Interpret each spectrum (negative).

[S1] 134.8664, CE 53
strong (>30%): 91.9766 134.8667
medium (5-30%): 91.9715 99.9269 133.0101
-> Likely inorganic or metal-containing ion. Retention 6.7 min.

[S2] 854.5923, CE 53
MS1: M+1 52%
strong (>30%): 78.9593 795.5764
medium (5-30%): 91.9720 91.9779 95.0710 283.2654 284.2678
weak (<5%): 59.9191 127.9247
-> C47H85NO10P-; most likely C46H84NO8P as [M+HCOO]-. No structure assigned. A better scan would help confirm this. Retention 8.3 min.
Fragment ions: 78.9593: O3P- | 283.2654: C18H35O2-

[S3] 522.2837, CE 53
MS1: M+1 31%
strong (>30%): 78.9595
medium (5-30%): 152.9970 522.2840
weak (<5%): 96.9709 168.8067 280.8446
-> C24H45NO9P-; most likely C24H46NO9P as [M-H]-. No structure assigned. Retention 8.4 min.
Fragment ions: 78.9595: O3P- | 152.9970: C3H6O5P- | 522.2840: C24H45NO9P- (precursor)

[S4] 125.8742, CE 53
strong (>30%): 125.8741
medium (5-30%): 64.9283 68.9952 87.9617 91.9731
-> Likely inorganic or metal-containing ion. Retention 9.9 min.

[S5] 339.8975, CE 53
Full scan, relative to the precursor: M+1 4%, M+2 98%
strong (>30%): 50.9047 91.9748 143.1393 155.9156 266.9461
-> Likely inorganic or metal-containing ion. Retention 10.0 min.

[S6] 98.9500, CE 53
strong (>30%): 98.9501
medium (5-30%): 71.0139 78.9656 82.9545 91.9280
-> Likely inorganic or metal-containing ion. Retention 10.4 min.

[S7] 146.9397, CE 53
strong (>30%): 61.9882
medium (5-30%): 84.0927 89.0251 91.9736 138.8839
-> Likely inorganic or metal-containing ion. A better scan would help confirm this. The spectrum may be mixed. Retention 10.5 min.

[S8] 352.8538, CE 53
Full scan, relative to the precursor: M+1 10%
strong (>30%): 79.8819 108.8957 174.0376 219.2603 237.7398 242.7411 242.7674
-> Likely inorganic or metal-containing ion. Retention 10.6 min.

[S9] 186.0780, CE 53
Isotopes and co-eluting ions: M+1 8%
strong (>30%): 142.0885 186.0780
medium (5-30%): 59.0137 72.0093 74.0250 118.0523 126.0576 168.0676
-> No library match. No formula scored well. Mass differences fit CO2 to 142.0885, C2H4O2 to 126.0576. Retention 11.3 min.

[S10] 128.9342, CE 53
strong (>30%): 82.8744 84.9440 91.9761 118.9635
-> Likely inorganic or metal-containing ion. The spectrum may be mixed. Retention 12.4 min.

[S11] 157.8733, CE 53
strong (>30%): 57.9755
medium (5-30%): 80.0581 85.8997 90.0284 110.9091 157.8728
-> Likely inorganic or metal-containing ion. Retention 12.5 min.

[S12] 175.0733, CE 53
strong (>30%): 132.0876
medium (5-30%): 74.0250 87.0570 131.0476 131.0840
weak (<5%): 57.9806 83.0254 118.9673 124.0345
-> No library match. No formula scored well. The spectrum may be mixed. Retention 12.7 min.

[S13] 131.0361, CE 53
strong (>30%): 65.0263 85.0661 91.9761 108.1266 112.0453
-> Ion formula probably C6H3N4-. Much of the strong signal is not assigned to this ion. The spectrum may be mixed. Retention 13.2 min.

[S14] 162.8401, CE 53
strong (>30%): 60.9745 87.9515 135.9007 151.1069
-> Likely inorganic or metal-containing ion. Retention 14.3 min.

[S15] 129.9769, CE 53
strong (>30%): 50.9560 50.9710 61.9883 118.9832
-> Likely inorganic or metal-containing ion. The spectrum may be mixed. Retention 14.9 min.

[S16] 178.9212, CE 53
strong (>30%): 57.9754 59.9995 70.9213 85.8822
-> Likely inorganic or metal-containing ion. The spectrum may be mixed. Retention 15.0 min.

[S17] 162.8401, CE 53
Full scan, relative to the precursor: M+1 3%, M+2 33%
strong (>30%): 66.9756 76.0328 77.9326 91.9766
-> Likely inorganic or metal-containing ion. Retention 15.5 min.

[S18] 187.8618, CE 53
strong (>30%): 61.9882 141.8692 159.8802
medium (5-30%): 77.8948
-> Likely inorganic or metal-containing ion. A better scan would help confirm this. Retention 15.7 min.

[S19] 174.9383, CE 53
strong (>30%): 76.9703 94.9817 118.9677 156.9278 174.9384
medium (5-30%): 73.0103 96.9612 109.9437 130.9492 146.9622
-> Likely inorganic or metal-containing ion. The spectrum may be mixed. Retention 15.9 min.

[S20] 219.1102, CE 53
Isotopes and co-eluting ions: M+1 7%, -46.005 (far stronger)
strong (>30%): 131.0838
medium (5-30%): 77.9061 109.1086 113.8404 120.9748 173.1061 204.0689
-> Ion formula probably C7H15N4O4-. A better scan would help confirm this. Retention 16.5 min.
Fragment ions: 131.0838: C5H11N2O2- (C2H4N2O2 lost)

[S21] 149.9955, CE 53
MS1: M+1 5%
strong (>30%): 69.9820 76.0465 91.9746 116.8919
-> Likely inorganic or metal-containing ion. Retention 16.8 min.

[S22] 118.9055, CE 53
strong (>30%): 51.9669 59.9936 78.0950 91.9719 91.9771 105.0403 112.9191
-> Likely inorganic or metal-containing ion. Retention 16.9 min.

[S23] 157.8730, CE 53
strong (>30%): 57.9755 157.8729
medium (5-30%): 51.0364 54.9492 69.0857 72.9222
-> Likely inorganic or metal-containing ion. Retention 17.2 min.

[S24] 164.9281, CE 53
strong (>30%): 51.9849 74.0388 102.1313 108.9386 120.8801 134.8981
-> Likely inorganic or metal-containing ion. The spectrum may be mixed. Retention 20.2 min.

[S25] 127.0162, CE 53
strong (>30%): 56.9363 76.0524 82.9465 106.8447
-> Likely inorganic or metal-containing ion. The spectrum may be mixed. Retention 20.9 min.

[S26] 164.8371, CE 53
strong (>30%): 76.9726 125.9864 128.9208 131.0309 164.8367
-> Likely inorganic or metal-containing ion. Retention 22.4 min.

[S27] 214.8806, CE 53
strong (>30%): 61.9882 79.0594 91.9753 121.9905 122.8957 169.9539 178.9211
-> Likely inorganic or metal-containing ion. The spectrum may be mixed. Retention 22.9 min.

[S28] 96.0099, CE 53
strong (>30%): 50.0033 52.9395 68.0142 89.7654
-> Ion formula probably C4H2NO2-. Retention 26.4 min.
Fragment ions: 50.0033: C3N- (CH2O2 lost) | 68.0142: C3H2NO- (CO lost)

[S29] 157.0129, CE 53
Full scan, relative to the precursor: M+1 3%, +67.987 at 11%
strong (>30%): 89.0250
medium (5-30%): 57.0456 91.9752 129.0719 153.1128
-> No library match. No formula scored well. Retention 26.4 min.

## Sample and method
Organism: Rattus norvegicus
MS platform: Thermo Q Exactive Orbitrap
Study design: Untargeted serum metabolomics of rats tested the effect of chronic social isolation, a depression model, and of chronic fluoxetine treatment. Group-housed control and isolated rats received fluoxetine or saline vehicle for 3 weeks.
Preparation in this study: Serum (100 µL) extracted with cold methanol/acetone/acetonitrile (1:1:1), dried, reconstituted in methanol/acetonitrile; ZIC-HILIC LC-HRMS on Q Exactive Orbitrap, data-dependent MS2, Compound Discoverer.
Sample metadata: health: chronic social isolation (depression model); material: serum; time: 3 weeks treatment; treatment: vehicle (saline)
Data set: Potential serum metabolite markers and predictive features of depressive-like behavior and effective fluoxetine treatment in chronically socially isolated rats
